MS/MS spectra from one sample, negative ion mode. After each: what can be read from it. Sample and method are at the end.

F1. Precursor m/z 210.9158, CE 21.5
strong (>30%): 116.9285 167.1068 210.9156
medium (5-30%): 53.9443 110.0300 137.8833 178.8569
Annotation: Likely inorganic or metal-containing ion. A better scan would help confirm this. It comes off at 3.6 min.

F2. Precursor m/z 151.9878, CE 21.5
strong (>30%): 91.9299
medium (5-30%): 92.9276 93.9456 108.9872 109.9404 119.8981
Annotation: Likely inorganic or metal-containing ion. It comes off at 3.6 min.

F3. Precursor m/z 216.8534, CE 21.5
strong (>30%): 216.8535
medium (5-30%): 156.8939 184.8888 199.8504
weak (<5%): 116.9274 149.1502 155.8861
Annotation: Likely inorganic or metal-containing ion. It comes off at 3.6 min.

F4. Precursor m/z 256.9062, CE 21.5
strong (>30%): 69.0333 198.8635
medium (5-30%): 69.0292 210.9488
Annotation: Likely inorganic or metal-containing ion. It comes off at 3.6 min.

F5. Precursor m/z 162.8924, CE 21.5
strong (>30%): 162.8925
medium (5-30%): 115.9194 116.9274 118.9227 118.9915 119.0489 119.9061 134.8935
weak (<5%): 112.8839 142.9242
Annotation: Likely inorganic or metal-containing ion. The spectrum may be mixed. It comes off at 3.5 min.

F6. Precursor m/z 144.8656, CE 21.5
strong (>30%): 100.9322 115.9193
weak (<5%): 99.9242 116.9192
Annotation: Likely inorganic or metal-containing ion. The spectrum may be mixed. It comes off at 3.6 min.

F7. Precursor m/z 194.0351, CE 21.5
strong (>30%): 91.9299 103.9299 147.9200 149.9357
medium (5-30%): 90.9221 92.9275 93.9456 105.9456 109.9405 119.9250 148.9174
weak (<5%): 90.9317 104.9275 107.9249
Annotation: Likely inorganic or metal-containing ion. The spectrum may be mixed. It comes off at 3.6 min.

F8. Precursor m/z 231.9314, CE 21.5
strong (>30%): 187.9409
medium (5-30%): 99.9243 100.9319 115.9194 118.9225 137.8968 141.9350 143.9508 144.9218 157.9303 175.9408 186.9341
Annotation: Likely inorganic or metal-containing ion. It comes off at 3.5 min.

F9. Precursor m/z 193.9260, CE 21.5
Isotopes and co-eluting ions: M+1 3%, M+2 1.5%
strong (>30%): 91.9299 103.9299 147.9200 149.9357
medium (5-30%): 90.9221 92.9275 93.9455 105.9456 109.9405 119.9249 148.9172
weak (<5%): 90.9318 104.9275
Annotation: Likely inorganic or metal-containing ion. It comes off at 3.6 min.

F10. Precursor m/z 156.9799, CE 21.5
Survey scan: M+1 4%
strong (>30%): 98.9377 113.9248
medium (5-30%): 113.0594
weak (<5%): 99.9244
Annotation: Likely inorganic or metal-containing ion. It comes off at 3.6 min.

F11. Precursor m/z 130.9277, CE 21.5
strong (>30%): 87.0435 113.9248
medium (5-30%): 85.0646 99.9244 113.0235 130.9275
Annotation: Likely inorganic or metal-containing ion. It comes off at 3.6 min.

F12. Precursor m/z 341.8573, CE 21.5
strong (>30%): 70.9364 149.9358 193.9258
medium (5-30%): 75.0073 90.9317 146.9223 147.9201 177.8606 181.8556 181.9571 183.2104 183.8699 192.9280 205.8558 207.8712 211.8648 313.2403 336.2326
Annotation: Likely inorganic or metal-containing ion. It comes off at 3.6 min.

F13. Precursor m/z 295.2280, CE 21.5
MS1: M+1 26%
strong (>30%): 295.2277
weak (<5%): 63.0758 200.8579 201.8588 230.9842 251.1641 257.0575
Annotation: Best ion formula, uncertain: C18H31O3-. It comes off at 3.6 min.

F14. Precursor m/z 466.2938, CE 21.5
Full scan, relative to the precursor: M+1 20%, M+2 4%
strong (>30%): 269.2486 [C17H33O2-] 466.2937 [C22H45NO7P- (precursor)]
medium (5-30%): 196.0374 [C5H11NO5P-]
Annotation: A weak lead: LPE 17:0, C22H46NO7P, [M-H]-. It comes off at 3.6 min.

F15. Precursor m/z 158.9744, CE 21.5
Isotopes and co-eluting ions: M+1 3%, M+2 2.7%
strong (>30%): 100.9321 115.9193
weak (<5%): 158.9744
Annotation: Likely inorganic or metal-containing ion. It comes off at 3.5 min.

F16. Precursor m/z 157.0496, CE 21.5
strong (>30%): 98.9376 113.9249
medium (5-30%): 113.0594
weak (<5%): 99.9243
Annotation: Likely inorganic or metal-containing ion. The spectrum may be mixed. It comes off at 3.6 min.

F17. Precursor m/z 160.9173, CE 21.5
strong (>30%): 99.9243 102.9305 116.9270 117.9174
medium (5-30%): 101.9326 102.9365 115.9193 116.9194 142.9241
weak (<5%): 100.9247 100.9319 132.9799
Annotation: Likely inorganic or metal-containing ion. The spectrum may be mixed. It comes off at 3.5 min.

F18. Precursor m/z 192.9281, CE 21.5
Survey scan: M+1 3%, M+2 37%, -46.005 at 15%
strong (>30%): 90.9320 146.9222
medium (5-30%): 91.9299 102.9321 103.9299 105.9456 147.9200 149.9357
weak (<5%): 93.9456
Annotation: Likely inorganic or metal-containing ion. It comes off at 3.6 min.

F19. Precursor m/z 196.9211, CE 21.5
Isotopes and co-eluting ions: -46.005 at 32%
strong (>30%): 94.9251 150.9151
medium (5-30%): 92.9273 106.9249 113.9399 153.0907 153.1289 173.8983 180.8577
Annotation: Likely inorganic or metal-containing ion. A better scan would help confirm this. It comes off at 3.6 min.

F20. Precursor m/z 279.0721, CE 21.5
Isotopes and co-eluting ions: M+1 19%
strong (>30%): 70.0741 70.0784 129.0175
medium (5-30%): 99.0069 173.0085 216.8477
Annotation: Best ion formula, uncertain: C10H15O9-. A better scan would help confirm this. Much of the strong signal is not assigned to this ion. It comes off at 3.5 min.

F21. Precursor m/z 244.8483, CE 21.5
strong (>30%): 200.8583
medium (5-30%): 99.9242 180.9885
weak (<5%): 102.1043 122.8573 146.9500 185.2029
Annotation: Likely inorganic or metal-containing ion. A better scan would help confirm this. It comes off at 3.6 min.

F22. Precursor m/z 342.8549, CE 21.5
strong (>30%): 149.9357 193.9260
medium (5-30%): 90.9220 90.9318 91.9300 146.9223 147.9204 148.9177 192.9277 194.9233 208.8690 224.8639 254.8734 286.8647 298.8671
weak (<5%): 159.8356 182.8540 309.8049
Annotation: Likely inorganic or metal-containing ion. It comes off at 3.6 min.

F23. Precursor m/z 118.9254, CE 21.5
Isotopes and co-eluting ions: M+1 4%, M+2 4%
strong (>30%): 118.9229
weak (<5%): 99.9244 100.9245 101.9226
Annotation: Likely inorganic or metal-containing ion. It comes off at 3.6 min.

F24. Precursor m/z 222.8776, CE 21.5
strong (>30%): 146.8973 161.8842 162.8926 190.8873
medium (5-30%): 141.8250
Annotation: Likely inorganic or metal-containing ion. It comes off at 3.6 min.

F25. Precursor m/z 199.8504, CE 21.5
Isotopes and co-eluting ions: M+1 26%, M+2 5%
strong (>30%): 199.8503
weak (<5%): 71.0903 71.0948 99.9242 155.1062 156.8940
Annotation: Likely inorganic or metal-containing ion. A better scan would help confirm this. It comes off at 3.6 min.

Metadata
Source: Solanum lycopersicum
Mass spectrometer: Thermo Q Exactive Plus Orbitrap
Study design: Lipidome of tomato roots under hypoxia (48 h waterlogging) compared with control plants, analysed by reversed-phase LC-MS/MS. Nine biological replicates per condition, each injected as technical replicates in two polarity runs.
Treatment: hypoxia (48 h waterlogging)
Strain: Moneymaker
Method: C30 reversed phase, negative mode
Extract: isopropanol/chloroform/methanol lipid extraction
Material: roots
Title: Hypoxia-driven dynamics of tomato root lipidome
